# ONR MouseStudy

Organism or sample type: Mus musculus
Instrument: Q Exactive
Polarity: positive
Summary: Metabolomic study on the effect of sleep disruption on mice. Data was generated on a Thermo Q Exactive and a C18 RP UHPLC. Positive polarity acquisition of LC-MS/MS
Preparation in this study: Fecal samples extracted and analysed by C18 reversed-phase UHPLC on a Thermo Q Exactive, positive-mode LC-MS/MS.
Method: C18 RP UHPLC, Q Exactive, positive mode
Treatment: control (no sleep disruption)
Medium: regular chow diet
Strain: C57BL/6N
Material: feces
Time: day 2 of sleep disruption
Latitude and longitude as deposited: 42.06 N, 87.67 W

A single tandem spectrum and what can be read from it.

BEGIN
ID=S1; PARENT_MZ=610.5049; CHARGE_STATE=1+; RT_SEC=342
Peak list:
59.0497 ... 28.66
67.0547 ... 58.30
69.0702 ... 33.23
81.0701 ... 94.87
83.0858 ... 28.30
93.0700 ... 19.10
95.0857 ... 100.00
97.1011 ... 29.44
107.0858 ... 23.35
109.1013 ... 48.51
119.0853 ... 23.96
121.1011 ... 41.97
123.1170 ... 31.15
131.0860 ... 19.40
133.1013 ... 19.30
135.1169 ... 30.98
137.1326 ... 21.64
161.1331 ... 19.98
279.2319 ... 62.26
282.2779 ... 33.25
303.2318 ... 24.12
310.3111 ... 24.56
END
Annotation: Best ion formula, uncertain: C36H68NO6+. This scan alone may not settle the call.
